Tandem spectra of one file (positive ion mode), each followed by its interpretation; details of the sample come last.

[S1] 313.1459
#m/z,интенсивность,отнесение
91.0540,0.78,C7H7+
149.0226,1.00,C8H5O3+
205.0852,0.34,C12H13O3+
313.1446,0.64,C19H21O4+ precursor
Interpretation: [M+H]+ of C19H20O4; probably Benzyl butyl phthalate, CCCCOC(=O)c1ccccc1C(=O)OCc1ccccc1 or a near isomer. Confidence 0.81. tR 0.1 min.
Candidates for C19H20O4 [M+H]+, with the chance of each: Benzyl butyl phthalate, CCCCOC(=O)c1ccccc1C(=O)OCc1ccccc1: 45%; other: 55%

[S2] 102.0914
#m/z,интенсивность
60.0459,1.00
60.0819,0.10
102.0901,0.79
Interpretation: Tentative composition C5H12NO+. tR 0.2 min.

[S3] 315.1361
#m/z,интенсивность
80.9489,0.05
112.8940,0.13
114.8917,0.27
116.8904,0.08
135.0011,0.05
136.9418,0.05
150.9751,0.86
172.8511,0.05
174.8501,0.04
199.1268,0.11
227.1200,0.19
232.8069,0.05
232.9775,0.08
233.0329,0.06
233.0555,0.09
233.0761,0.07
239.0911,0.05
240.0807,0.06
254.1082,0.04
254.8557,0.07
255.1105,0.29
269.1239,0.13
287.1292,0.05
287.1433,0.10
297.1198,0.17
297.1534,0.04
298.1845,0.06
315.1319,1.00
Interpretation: Ion formula C17H19N2O4+; adduct and structure open. A better scan would help confirm this. tR 0.4 min.

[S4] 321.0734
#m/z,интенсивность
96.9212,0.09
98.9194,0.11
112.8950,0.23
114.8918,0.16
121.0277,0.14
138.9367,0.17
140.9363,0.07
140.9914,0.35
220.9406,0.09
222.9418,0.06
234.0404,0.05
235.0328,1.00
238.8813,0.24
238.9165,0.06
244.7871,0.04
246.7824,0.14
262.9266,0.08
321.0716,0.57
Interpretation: Ranked ion formulas (unconfirmed): C15H17N2O2S2+ 0.09. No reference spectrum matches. tR 0.4 min.

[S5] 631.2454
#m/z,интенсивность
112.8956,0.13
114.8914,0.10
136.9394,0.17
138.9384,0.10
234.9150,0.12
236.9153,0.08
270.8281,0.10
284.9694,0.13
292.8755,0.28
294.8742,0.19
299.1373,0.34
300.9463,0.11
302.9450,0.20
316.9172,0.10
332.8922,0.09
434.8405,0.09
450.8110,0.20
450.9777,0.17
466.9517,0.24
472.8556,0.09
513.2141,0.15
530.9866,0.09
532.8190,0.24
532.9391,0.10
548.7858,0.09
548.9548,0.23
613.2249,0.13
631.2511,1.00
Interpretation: Tentative composition C33H35N4O9+. A better scan would help confirm this. tR 0.4 min.

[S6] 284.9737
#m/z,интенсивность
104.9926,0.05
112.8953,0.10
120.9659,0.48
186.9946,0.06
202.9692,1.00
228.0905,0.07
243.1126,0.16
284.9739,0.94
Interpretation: Probably not a sample metabolite as such: salt cluster ion, C6H9O6Na3K+. Confidence 0.97. tR 0.4 min.

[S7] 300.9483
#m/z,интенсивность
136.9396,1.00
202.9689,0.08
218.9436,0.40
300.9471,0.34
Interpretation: Reads as inorganic or metal-containing ion. Confidence 0.80. tR 0.4 min.

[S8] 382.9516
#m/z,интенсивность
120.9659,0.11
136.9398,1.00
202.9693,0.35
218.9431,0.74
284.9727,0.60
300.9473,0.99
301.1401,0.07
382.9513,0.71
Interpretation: Reads as inorganic or metal-containing ion. Confidence 0.80. tR 0.4 min.

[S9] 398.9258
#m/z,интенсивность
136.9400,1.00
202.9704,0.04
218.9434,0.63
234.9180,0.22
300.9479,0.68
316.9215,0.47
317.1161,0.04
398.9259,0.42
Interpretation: Reads as inorganic or metal-containing ion. Confidence 0.80. tR 0.4 min.

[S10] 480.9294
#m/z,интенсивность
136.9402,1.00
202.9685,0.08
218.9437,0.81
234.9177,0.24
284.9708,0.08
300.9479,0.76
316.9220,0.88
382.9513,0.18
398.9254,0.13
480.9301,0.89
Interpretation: Reads as inorganic or metal-containing ion. Confidence 0.80. tR 0.4 min.

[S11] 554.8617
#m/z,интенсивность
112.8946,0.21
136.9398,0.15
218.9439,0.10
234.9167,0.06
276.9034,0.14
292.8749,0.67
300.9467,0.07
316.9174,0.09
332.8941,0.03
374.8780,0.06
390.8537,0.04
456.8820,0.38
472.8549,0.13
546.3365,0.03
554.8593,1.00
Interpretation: Reads as inorganic or metal-containing ion. Confidence 0.80. tR 0.4 min.

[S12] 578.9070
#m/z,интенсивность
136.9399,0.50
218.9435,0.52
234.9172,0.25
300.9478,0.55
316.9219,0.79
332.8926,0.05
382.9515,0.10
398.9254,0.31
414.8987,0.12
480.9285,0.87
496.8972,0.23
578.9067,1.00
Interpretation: Reads as inorganic or metal-containing ion. Confidence 0.80. tR 0.4 min.

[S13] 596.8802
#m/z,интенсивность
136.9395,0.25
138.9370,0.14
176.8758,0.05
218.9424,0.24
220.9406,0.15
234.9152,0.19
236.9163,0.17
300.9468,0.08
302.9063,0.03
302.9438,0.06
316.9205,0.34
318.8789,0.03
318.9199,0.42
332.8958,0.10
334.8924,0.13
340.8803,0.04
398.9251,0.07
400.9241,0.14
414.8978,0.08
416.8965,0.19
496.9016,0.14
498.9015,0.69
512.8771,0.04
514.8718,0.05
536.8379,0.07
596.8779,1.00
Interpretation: Reads as inorganic or metal-containing ion. Confidence 0.80. tR 0.4 min.

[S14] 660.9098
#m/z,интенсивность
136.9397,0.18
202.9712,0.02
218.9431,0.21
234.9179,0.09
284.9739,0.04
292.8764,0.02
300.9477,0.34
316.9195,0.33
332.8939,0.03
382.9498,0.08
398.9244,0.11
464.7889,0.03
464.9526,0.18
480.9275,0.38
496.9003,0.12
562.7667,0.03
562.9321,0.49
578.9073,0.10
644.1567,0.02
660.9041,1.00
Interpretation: Reads as inorganic or metal-containing ion. Confidence 0.80. tR 0.4 min.

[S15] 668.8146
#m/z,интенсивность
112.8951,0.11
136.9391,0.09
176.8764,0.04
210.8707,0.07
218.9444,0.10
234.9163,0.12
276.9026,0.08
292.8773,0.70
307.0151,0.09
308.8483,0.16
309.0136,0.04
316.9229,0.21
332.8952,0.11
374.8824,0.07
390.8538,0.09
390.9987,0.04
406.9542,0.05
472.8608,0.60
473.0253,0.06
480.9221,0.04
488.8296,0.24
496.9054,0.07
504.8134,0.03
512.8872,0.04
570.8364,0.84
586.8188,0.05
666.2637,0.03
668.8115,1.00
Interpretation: Reads as inorganic or metal-containing ion. Confidence 0.80. tR 0.4 min.

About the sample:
Run details: run type: pooled QC; method: positive mode QTOF
Dataset: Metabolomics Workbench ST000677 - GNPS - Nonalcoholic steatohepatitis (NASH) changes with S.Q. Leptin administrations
Tags: Metabolomics Workbench, ST000677, MS analysis
